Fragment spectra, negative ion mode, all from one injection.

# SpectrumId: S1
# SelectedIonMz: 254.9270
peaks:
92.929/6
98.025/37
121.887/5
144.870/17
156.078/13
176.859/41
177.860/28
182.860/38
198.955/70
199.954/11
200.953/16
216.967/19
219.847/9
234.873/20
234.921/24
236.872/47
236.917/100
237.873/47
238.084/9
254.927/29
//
Reads as inorganic or metal-containing ion. It comes off at 0.7 min. CE 30.

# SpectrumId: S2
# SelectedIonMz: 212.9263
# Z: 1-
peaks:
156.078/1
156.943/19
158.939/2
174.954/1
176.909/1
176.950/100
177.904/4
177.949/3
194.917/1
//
Reads as inorganic or metal-containing ion. It comes off at 0.7 min. CE 30.

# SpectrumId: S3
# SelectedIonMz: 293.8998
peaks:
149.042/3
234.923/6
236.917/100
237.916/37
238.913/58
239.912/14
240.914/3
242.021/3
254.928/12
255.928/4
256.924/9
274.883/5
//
Reads as inorganic or metal-containing ion. It comes off at 0.7 min. CE 30.

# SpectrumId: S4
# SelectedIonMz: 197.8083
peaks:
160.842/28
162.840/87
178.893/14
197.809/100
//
Reads as inorganic or metal-containing ion. This scan alone may not settle the call. It comes off at 0.7 min. CE 30.

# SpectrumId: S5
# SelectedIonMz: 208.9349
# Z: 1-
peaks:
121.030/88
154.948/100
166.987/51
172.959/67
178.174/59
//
Ion formula probably C5H3Cl2N2OS-. Much of the strong signal is not assigned to this ion. It comes off at 0.7 min. CE 30.

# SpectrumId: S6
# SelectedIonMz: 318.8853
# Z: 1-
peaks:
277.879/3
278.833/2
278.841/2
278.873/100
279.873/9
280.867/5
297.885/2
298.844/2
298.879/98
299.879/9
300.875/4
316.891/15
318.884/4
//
Reads as inorganic or metal-containing ion. It comes off at 0.7 min. CE 30.

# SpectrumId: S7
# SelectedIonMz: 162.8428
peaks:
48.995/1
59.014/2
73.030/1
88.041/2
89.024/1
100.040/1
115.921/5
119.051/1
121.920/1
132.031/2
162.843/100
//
No confident formula. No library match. It comes off at 0.7 min. CE 30.

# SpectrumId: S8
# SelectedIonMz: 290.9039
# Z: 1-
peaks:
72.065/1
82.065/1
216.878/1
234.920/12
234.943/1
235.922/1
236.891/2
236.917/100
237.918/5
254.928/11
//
Reads as inorganic or metal-containing ion. It comes off at 0.7 min. CE 30.

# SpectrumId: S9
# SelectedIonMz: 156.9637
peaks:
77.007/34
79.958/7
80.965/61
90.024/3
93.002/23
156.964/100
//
[M-H]- of C2H6O4S2; best candidate, uncertain: 1-hydroxy-2-sulfosulfanylethane, O=S(=O)(O)SCCO. Likely class: Organic sulfuric acids and derivatives. It comes off at 0.8 min. CE 30.
Fragment ions: 77.007: C2H5OS- loss of SO3; 80.965: HO3S- loss of C2H4OS; 93.002: C2H5O2S- loss of O2S; 156.964: C2H5O4S2- (precursor)
Structure candidates for C2H6O4S2 [M-H]-, most likely first: 1-hydroxy-2-sulfosulfanylethane, O=S(=O)(O)SCCO (0.67); sulfosulfanyloxyethane, CCOSS(=O)(=O)O (0.06); other (0.27)

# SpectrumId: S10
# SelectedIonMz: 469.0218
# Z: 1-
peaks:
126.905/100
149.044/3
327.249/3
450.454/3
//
Reads as inorganic or metal-containing ion. It comes off at 0.8 min. CE 30.

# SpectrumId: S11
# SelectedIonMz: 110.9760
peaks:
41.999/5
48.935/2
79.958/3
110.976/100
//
The ion is CH3O4S-. It comes off at 0.8 min. CE 30.

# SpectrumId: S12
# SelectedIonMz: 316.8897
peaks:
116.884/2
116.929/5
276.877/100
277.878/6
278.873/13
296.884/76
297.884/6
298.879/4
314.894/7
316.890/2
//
Reads as inorganic or metal-containing ion. It comes off at 0.7 min. CE 30.

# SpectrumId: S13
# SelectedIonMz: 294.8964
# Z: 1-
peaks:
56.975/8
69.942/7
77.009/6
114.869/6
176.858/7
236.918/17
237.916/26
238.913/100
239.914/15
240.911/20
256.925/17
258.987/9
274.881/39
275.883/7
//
Reads as inorganic or metal-containing ion. It comes off at 0.7 min. CE 30.

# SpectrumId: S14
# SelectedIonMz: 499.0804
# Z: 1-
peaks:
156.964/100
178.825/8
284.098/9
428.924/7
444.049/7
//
Reads as inorganic or metal-containing ion. It comes off at 0.8 min. CE 30.

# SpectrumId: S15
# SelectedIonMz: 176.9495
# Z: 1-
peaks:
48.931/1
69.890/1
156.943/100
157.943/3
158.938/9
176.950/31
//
Reads as inorganic or metal-containing ion. This scan alone may not settle the call. It comes off at 0.7 min. CE 30.

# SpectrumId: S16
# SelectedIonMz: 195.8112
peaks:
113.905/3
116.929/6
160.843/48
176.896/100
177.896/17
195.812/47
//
Reads as inorganic or metal-containing ion. It comes off at 0.8 min. CE 30.

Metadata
Source: Thermus thermophilus
MS platform: Thermo Orbitrap Exploris 120
Preparation in this study: Milk culture extracted with methanol and methyl tert-butyl ether, filtered 0.22 um; reversed-phase UHPLC (HSS T3) on Orbitrap, full scan m/z 70-1050, positive and negative ESI; Compound Discoverer.
Method: negative ion mode
Treatment: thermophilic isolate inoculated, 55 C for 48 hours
Strain: isolate AR1
Material: sterilized milk culture
Group: thermophile
Data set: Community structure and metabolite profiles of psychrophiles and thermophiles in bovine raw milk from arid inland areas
